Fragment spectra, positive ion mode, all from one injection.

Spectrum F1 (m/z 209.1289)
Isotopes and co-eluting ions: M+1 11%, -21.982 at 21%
55.055, 759 [C4H7+ (loss of C7H10N2O2)]; 59.050, 141 [C3H7O+ (loss of C8H10N2O)]; 65.039, 141 [C5H5+ (loss of C6H12N2O2)]; 80.050, 59 [C5H6N+ (loss of C6H11NO2)]; 83.050, 108 [C5H7O+ (loss of C6H10N2O)]; 84.081, 42 [C5H10N+ (loss of C6H7NO2)]; 92.050, 154 [C6H6N+ (loss of C5H11NO2)]; 101.060, 236 [C5H9O2+ (loss of C6H8N2)]; 109.077, 598 [C6H9N2+ (loss of C5H8O2)]; 110.061, 999 [C6H8NO+ (loss of C5H9NO)]; 209.129, 431 [precursor]
Annotation: Tentative composition C11H17N2O2+. Observed at 1.2 min. Energy setting: 60.

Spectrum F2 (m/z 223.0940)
56.050, 70 [C3H6N+ (loss of C5H5N5O2)]; 56.943, 73; 69.035, 130 [C4H5O+ (loss of C4H6N6O)]; 70.066, 85 [C4H8N+ (loss of C4H3N5O2)]; 72.938, 227; 84.045, 79 [C4H6NO+ (loss of C4H5N5O)]; 84.082, 169 [C5H10N+ (loss of C3HN5O2)]; 90.948, 144; 95.025, 187 [C4H3N2O+ (loss of C4H8N4O)]; 112.051, 999 [C4H6N3O+ (loss of C4H5N3O)]; 132.958, 175; 139.058, 94; 144.959, 68; 174.969, 108
Annotation: [2M+H]+ of C4H5N3O; best candidate, uncertain: Cytosine, N=c1ccnc(O)[nH]1. Another ion of the same compound would help confirm this. The spectrum may be mixed. Observed at 1.4 min. Energy setting: 60.

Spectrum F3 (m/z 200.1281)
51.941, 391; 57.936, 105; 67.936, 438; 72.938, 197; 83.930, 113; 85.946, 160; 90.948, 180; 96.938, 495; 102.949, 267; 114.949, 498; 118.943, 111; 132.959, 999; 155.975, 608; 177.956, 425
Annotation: Tentative composition C10H18NO3+. Another ion of the same compound would help confirm this. Some main peaks are unassigned, so the spectrum may be mixed. The spectrum may be mixed. Observed at 2.3 min. Energy setting: 60.

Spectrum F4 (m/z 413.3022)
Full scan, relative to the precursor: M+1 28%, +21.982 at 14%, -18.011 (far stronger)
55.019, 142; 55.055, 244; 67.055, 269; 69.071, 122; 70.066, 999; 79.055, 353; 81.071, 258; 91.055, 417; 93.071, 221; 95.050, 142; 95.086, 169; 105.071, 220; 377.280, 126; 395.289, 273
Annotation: Formula candidates: C22H41N2O5+, score 0.76. Top candidate: [M+H]+ of C22H40N2O5. If C22H41N2O5+: fragments: 105.071 C8H9+, 95.086 C7H11+, 95.050 C6H7O+, 93.071 C7H9+, 91.055 C7H7+, 81.071 C6H9+, 79.055 C6H7+, 70.066 C4H8N+, 69.071 C5H9+, 67.055 C5H7+, 55.055 C4H7+, 55.019 C3H3O+. Observed at 3.7 min. Energy setting: 60.

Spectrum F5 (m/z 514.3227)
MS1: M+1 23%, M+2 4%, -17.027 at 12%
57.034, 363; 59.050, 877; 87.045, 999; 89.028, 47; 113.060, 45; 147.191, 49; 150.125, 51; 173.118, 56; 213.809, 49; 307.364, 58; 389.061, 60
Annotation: By mass alone: 150.125 C5H16N3O2+, 87.045 C4H7O2+. Observed at 5.2 min. Energy setting: 60.

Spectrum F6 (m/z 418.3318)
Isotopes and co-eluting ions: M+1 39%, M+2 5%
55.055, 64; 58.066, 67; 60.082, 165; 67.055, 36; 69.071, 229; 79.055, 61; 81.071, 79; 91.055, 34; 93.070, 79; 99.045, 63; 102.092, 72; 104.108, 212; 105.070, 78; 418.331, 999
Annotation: By mass alone: 105.070 C8H9+, 104.108 C5H14NO+, 102.092 C5H12NO+, 99.045 C5H7O2+, 93.070 C7H9+, 91.055 C7H7+, 81.071 C6H9+, 79.055 C6H7+, 69.071 C5H9+, 67.055 C5H7+. Observed at 6.0 min. Energy setting: 60.

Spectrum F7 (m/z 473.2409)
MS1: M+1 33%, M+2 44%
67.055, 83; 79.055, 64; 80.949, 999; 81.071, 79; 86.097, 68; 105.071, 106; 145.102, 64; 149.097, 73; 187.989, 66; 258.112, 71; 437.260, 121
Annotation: By mass alone: 149.097 C10H13O+, 145.102 C11H13+, 105.071 C8H9+, 86.097 C5H12N+, 81.071 C6H9+, 79.055 C6H7+. Observed at 6.9 min. Energy setting: 60.

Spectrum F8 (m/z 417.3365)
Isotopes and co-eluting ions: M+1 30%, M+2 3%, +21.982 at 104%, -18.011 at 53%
55.055, 836 [C4H7+]; 67.055, 849 [C5H7+]; 69.071, 538 [C5H9+]; 79.055, 599 [C6H7+]; 81.071, 774 [C6H9+]; 91.055, 735 [C7H7+]; 93.071, 497 [C7H9+]; 95.086, 999 [C7H11+]; 105.070, 802 [C8H9+]; 107.086, 247 [C8H11+]; 109.101, 218 [C8H13+]; 119.086, 565 [C9H11+]; 129.070, 166 [C10H9+]; 399.325, 520
Annotation: Ion C27H45O3+, likely [M+H]+ of C27H44O3; structure open. Class: Steroids and steroid derivatives. Observed at 7.1 min. Energy setting: 60.
Chance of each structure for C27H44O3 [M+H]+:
- Calcitriol, C=C1C(=CC=C2CCCC3(C)C2CCC3C(C)CCCC(C)(C)O)CC(O)CC1O: 0.18
- Secalciferol, C=C1CCC(O)CC1=CC=C1CCCC2(C)C1CCC2C(C)CCC(O)C(C)(C)O: 0.09
- 3beta,26-dihydroxycholest-5-en-7-one, CC(CO)CCCC(C)C1CCC2C3C(=O)C=C4CC(O)CCC4(C)C3CCC12C: 0.07
- CCC1(O)CCC2(C)C(=CC(=O)C3C2CCC2(C)C(CCCC(C)(C)O)CCC32)C1: 0.06
- 7-keto-25-hydroxycholesterol, CC(CCCC(C)(C)O)C1CCC2C3C(=O)C=C4CC(O)CCC4(C)C3CCC12C: 0.05
- other: 0.55

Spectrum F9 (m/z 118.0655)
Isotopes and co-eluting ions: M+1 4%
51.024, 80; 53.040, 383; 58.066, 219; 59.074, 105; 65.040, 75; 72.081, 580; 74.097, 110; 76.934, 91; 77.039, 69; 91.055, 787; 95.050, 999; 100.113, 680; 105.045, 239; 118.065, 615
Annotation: Composition C8H8N+; not identified further. Observed at 8.1 min. Energy setting: 60.

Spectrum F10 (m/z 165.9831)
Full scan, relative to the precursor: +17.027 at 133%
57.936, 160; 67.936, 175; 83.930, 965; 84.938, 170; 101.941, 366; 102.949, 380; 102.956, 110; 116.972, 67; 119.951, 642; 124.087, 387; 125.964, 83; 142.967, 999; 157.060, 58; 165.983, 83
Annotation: Reads as inorganic or metal-containing ion. Observed at 9.5 min. Energy setting: 60.

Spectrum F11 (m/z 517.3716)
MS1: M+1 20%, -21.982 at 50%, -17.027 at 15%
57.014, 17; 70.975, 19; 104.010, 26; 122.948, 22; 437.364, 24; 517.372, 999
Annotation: Composition C26H54NaO8+; not identified further. Another ion of the same compound would help confirm this. Observed at 9.5 min. Energy setting: 60.

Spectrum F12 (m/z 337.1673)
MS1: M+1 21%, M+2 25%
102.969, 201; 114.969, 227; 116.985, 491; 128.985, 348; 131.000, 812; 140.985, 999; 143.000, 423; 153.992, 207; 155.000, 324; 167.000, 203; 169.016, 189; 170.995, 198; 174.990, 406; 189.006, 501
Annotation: Reads as metal adduct ion. Observed at 10.7 min. Energy setting: 60.

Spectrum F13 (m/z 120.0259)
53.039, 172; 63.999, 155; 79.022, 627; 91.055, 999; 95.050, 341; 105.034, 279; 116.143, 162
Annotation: No confident match or formula. Observed at 11.9 min. Energy setting: 60.

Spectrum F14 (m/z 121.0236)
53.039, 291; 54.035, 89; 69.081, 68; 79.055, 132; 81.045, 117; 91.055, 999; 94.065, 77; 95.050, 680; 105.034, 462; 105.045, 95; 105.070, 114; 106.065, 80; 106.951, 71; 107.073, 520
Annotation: No annotation. Observed at 12.2 min. Energy setting: 60.

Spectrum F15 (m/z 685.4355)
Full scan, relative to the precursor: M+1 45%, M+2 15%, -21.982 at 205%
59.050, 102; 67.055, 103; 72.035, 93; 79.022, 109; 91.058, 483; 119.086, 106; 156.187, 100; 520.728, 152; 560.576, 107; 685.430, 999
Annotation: By mass alone: 119.086 C9H11+, 67.055 C5H7+. Observed at 12.7 min. Energy setting: 60.

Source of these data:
Acquired on: Thermo Q Exactive Orbitrap
Preparation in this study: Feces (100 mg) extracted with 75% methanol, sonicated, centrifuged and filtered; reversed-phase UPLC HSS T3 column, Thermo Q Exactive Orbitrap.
Run type: pooled QC
This injection: chromatography: Reversed phase; ACQUITY UPLC HSS T3 (100 x 2.1mm, 1.8um); duration: 2 weeks; material: Feces
Title: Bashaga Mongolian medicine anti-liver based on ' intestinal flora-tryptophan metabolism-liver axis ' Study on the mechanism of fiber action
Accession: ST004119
